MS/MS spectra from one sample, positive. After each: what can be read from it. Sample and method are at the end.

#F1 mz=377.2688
377.2699; 100 C23H37O4+ (precursor)
285.2215; 97 C20H29O+ loss of C3H8O3
169.1008; 61 C13H13+
267.2126; 56
366.9600; 48
110.0672; 44
-> Best ion formula, uncertain: C23H37O4+. Confidence 0.90. Eluted at 5.9 min.
Ranked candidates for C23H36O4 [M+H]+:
- CCOC(=O)C1CCC2C3CCC4CC(O)CCC4(C)C3CCC2(C)C1=O: 0.07
- CCOC(=O)C1(C)CCCC2(C)C1CCC13CC(C)(CCC21)C(O)C3C=O: 0.05
- not listed: 0.88

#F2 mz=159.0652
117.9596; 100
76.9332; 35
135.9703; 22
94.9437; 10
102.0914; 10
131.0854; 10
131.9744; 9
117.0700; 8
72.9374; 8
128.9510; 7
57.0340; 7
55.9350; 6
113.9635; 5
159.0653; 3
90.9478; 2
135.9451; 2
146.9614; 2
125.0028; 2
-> Best ion formula, uncertain: C7H11O4+. A better scan would help confirm this. Much of the strong signal is not assigned to this ion. Eluted at 5.7 min.

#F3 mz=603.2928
155.0107; 100 C3H8O5P+
269.2270; 74 C20H29+
287.2370; 69 C20H31O+
98.9842; 38 H4O4P+
203.1794; 16 C15H23+
171.1166; 14 C13H15+
133.1010; 14 C10H13+
185.1325; 13 C14H17+
81.0702; 12 C6H9+
189.1642; 11 C14H21+
361.2745; 10 C23H37O3+
119.0860; 10 C9H11+
145.1017; 10 C11H13+
67.0548; 10 C5H7+
121.1013; 9 C9H13+
131.0858; 9 C10H11+
245.2277; 9 C18H29+
69.0704; 9 C5H9+
317.0622; 8
79.0548; 8 C6H7+
91.0542; 8 C7H7+
95.0854; 8 C7H11+
269.2020; 8
157.1023; 8 C12H13+
573.1230; 8
147.1175; 8 C11H15+
187.1480; 7 C14H19+
105.0706; 7 C8H9+
405.7912; 7
229.1923; 7
194.1293; 7
96.9332; 7
93.0698; 6 C7H9+
58.0137; 6
54.8953; 5
-> Best ion formula, uncertain: C29H48O11P+. Confidence 0.69. Eluted at 5.9 min.

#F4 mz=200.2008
200.2010; 100 C12H26NO+ (precursor)
117.9595; 20
88.0759; 18 C4H10NO+ loss of C8H16
74.0967; 9 C4H12N+ loss of C8H14O
57.0703; 7 C4H9+ loss of C8H17NO
102.0912; 7 C5H12NO+ loss of C7H14
83.0857; 3 C6H11+ loss of C6H15NO
75.1001; 3
176.9806; 3
135.9701; 3
71.0859; 3 C5H11+ loss of C7H15NO
74.0605; 3 C3H8NO+ loss of C9H18
155.9736; 2
131.9745; 2
177.9560; 2
102.9477; 2
100.0754; 2 C5H10NO+ loss of C7H16
103.8497; 2
129.8556; 2
85.1009; 2 C6H13+ loss of C6H13NO
120.0803; 2
60.9637; 2
-> Likely formula C12H25NO ([M+H]+, ion C12H26NO+). Confidence 0.97. Eluted at 6.0 min.
Ranked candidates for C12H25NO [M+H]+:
- N,N-diethyloctanamide, CCCCCCCC(=O)N(CC)CC: 0.09
- Dodecanamide, CCCCCCCCCCCC(N)=O: 0.07
- not listed: 0.84

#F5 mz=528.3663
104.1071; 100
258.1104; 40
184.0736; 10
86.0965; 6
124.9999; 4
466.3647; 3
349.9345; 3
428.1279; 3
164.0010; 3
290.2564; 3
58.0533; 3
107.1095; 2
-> Candidate ion formulas, none certain: C25H55NO8P+ (72% of fragment height). Top candidate: [M+H]+ of C25H54NO8P. Under C25H55NO8P+: main product ions: 258.1104 C8H21NO6P+, 184.0736 C5H15NO4P+, 104.1071 C5H14NO+, 86.0965 C5H12N+. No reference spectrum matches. Eluted at 5.8 min.

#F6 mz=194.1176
194.1177; 100 C11H16NO2+ (precursor)
135.0442; 61 C8H7O2+ loss of C3H9N
58.0657; 17 C3H8N+ loss of C8H8O2
111.9684; 10
71.9523; 8
112.9671; 7
112.9784; 5
129.9790; 3
136.0474; 3
107.0491; 3 C7H7O+ loss of C4H9NO
148.9772; 2
93.0699; 2
-> Likely formula C11H16NO2 ([M]+, ion C11H16NO2+). Confidence 0.80. Eluted at 5.7 min.
Ranked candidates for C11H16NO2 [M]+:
- (4-carboxyphenyl)methyl-trimethylazanium, C[N+](C)(C)Cc1ccc(C(=O)O)cc1: 0.48
- (3-carboxyphenyl)methyl-trimethylazanium, C[N+](C)(C)Cc1cccc(C(=O)O)c1: 0.03
- not listed: 0.49

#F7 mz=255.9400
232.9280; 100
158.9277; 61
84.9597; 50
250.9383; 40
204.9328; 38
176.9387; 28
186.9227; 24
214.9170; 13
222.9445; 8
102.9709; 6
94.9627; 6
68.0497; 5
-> Likely inorganic or metal-containing ion. Confidence 0.80. Eluted at 5.9 min.

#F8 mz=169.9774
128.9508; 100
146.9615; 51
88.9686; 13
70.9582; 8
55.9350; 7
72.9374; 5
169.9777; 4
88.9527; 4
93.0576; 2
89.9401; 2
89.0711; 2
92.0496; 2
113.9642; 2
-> Likely inorganic or metal-containing ion. Confidence 0.80. Eluted at 5.8 min.

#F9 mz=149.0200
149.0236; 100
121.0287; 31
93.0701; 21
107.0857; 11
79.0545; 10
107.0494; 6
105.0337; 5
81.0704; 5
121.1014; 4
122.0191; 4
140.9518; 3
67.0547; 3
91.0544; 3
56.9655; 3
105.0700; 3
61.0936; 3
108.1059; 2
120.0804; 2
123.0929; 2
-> No formula scored well. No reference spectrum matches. Eluted at 5.9 min.

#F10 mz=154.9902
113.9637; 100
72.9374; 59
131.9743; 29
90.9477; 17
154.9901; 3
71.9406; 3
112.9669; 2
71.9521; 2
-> Likely inorganic or metal-containing ion. Confidence 0.80. Eluted at 5.8 min.

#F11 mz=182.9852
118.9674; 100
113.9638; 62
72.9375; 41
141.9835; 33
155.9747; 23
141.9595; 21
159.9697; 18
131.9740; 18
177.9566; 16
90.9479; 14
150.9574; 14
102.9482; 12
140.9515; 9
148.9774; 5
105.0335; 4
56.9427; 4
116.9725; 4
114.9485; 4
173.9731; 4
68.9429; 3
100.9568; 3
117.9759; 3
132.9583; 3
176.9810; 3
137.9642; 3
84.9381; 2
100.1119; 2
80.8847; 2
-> Likely inorganic or metal-containing ion. Confidence 0.80. Eluted at 5.8 min.

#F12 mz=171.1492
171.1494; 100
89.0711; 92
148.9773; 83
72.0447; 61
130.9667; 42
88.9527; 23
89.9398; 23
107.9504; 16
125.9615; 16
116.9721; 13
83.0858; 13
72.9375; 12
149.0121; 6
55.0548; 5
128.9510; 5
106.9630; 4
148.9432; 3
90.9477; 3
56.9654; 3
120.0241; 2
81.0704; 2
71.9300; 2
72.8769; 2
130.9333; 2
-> Tentatively 3-Cyclohexyl-1,1-dimethylurea, CN(C)C(=O)NC1CCCCC1 (C9H18N2O, [M+H]+). Eluted at 5.9 min.

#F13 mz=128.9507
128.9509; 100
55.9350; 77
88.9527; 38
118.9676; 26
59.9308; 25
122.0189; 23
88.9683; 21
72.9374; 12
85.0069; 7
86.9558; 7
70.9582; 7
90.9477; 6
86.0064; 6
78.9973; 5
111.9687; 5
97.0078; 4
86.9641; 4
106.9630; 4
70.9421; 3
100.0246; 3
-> Likely inorganic or metal-containing ion. Confidence 0.80. Eluted at 6.0 min.

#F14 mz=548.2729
104.1070; 100 C5H14NO+
184.0732; 57
86.0967; 34 C5H12N+
505.2344; 31 C25H39NaO7P+ loss of C2H5N
120.9658; 9
155.9598; 7
335.1665; 7
403.0613; 7
124.9992; 7
359.3448; 6
344.7154; 6
130.0412; 6
-> A weak lead: LPE 22:6, C27H44NO7P, [M+Na]+. A better scan would help confirm this. Confidence 0.66. Eluted at 6.0 min.

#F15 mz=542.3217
146.9818; 100 C2H5NaO4P+
86.0966; 39 C5H12N+
483.2487; 35 C23H41NaO7P+ loss of C3H9N
337.2739; 28 C21H37O3+
542.3254; 6 C26H50NNaO7P+ (precursor)
69.0704; 6 C5H9+
104.1073; 6 C5H14NO+
81.0703; 5 C6H9+
345.2424; 4
240.1469; 4
186.2330; 4
159.0084; 4
-> Likely formula C26H50NO7P ([M+Na]+, ion C26H50NNaO7P+). Likely class: Glycerophospholipids. Confidence 0.92. Eluted at 5.9 min.

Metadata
Sample origin: Mus musculus
Instrument: Q Exactive
Preparation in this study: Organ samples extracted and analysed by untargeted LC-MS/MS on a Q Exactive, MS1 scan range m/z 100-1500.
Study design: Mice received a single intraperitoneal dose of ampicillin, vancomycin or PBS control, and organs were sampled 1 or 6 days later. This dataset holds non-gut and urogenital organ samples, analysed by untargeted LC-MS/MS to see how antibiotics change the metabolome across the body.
This injection: sex: female; material: heart
Project: ABX 3D Mouse Plates 22-28
